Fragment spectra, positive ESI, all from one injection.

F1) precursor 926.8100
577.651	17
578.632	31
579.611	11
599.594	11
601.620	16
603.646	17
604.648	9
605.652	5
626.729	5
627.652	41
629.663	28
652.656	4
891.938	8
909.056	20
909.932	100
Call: The ion is C59H108NO6+. This scan alone may not settle the call. RT 27.8 min.

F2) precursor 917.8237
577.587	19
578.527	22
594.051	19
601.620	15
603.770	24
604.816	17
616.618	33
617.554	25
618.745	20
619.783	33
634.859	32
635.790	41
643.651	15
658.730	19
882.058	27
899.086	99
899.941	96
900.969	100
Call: Best ion formula, uncertain: C57H109N2O6+. This scan alone may not settle the call. RT 28.2 min.

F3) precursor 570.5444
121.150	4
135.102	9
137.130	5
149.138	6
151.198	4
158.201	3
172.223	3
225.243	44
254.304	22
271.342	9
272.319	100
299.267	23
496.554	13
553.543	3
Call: Best ion formula, uncertain: C35H72NO4+. This scan alone may not settle the call. RT 27.7 min.

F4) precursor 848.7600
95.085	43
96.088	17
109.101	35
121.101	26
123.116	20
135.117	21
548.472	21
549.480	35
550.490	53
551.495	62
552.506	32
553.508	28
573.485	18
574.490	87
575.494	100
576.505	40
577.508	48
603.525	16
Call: The ion is C53H100NO6+. The selected precursor is its M+2 isotope peak. RT 27.4 min.

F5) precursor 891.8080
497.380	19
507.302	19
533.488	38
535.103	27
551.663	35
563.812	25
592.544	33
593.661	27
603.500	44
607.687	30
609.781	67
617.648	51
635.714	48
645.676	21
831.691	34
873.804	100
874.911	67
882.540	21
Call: Best ion formula, uncertain: C55H107N2O6+. This ion alone may not settle the call. RT 28.2 min.

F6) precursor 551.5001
123.144	10
125.131	6
137.141	10
151.164	8
165.162	5
221.239	12
239.272	100	C17H35+
295.264	3
Call: The ion is C35H67O4+. Likely class: Glycerolipids. This scan alone may not settle the call. RT 28.2 min.

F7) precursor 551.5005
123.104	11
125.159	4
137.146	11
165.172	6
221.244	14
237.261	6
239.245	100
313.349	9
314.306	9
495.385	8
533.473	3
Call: The ion is C35H67O4+. This scan alone may not settle the call. RT 27.9 min.

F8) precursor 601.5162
93.069	19	C7H9+
95.085	73	C7H11+
97.101	22	C7H13+
107.085	18	C8H11+
109.101	49	C8H13+
111.116	11	C8H15+
121.101	40	C9H13+
123.117	29	C9H15+
133.101	11	C10H13+
135.117	37	C10H15+
137.132	15	C10H17+
149.132	21	C11H17+
161.132	11	C12H17+
163.148	14	C12H19+
247.241	11	C18H31+
263.236	26	C18H31O+
265.252	21	C18H33O+
601.518	100	C39H69O4+ precursor
Call: Best ion formula, uncertain: C39H69O4+. RT 27.8 min.

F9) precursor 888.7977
575.619	4
589.649	100
591.625	28
601.624	36	C42H81O+
603.630	44
615.603	5
853.899	4
871.895	37
Call: Best ion formula, uncertain: C56H106NO6+. RT 28.0 min.

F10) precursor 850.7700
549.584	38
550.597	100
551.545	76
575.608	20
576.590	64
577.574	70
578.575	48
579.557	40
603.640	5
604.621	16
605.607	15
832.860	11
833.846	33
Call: Best ion formula, uncertain: C53H102NO6+. The selected precursor is its M+2 isotope peak. RT 27.7 min.

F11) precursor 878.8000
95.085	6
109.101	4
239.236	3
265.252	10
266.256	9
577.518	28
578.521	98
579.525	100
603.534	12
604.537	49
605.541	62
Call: Best ion formula, uncertain: C55H106NO6+. The selected precursor is its M+2 isotope peak. RT 28.2 min.

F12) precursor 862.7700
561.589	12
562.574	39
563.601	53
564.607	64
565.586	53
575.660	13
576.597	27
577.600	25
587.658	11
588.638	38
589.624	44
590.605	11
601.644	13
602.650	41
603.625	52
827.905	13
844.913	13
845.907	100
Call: Best ion formula, uncertain: C54H102NO6+. The selected precursor is its M+2 isotope peak. RT 27.6 min.

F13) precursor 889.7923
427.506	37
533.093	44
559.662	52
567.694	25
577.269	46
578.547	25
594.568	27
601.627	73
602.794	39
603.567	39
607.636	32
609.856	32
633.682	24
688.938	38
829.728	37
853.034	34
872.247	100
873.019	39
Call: Best ion formula, uncertain: C55H105N2O6+. This ion alone may not settle the call. RT 27.8 min.

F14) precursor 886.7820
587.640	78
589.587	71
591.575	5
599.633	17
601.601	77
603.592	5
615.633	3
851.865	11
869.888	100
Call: Best ion formula, uncertain: C56H104NO6+. This scan alone may not settle the call. RT 27.5 min.

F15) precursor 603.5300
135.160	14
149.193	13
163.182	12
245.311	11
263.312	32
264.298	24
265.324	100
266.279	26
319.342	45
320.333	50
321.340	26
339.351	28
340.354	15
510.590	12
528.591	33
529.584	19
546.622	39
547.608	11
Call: Best ion formula, uncertain: C39H71O4+. This scan alone may not settle the call. RT 27.8 min.

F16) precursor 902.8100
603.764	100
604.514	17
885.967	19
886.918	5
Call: The ion is C57H108NO6+. This scan alone may not settle the call. RT 28.1 min.

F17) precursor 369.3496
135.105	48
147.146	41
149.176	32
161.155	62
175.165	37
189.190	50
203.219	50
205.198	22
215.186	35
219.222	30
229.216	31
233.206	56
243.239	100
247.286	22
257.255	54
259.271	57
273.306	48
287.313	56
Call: The ion is C27H45+. This scan alone may not settle the call. Some main peaks are unassigned, so the spectrum may be mixed. RT 28.3 min.

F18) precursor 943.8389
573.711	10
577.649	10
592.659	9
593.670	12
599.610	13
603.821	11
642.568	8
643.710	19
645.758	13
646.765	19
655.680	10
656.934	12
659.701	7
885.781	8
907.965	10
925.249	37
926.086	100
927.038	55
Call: Best ion formula, uncertain: C59H111N2O6+. This ion alone may not settle the call. RT 28.3 min.

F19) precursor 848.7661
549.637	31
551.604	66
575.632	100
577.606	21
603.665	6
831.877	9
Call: The ion is C53H102NO6+. This scan alone may not settle the call. RT 27.8 min.

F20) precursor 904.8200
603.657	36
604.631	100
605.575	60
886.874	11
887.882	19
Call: Best ion formula, uncertain: C57H108NO6+. The selected precursor is its M+2 isotope peak. RT 28.2 min.

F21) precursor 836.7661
537.546	78
549.563	16
551.557	25
563.561	100
565.536	10
577.556	50	C38H73O3+
591.585	8
819.802	12
Call: Best ion formula, uncertain: C52H102NO6+. This scan alone may not settle the call. RT 28.0 min.

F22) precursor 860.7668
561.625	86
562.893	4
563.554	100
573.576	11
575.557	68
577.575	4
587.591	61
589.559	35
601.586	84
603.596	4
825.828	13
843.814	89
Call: The ion is C54H102NO6+. This scan alone may not settle the call. RT 27.5 min.

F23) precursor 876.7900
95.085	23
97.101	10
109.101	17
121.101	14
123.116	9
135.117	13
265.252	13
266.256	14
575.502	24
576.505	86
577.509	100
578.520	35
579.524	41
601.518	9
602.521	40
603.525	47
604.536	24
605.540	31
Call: Best ion formula, uncertain: C55H104NO6+. The selected precursor is its M+2 isotope peak. RT 27.7 min.

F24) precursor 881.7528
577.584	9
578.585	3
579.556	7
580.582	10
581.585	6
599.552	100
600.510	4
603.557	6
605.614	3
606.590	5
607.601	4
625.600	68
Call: The ion is C55H102NaO6+. This scan alone may not settle the call. RT 28.2 min.

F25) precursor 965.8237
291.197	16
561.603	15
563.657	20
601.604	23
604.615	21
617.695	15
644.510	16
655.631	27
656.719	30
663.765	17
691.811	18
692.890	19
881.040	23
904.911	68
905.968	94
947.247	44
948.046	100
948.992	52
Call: Best ion formula, uncertain: C61H109N2O6+. This ion alone may not settle the call. RT 27.6 min.

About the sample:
Acquired on: LTQ Velos ETD
Study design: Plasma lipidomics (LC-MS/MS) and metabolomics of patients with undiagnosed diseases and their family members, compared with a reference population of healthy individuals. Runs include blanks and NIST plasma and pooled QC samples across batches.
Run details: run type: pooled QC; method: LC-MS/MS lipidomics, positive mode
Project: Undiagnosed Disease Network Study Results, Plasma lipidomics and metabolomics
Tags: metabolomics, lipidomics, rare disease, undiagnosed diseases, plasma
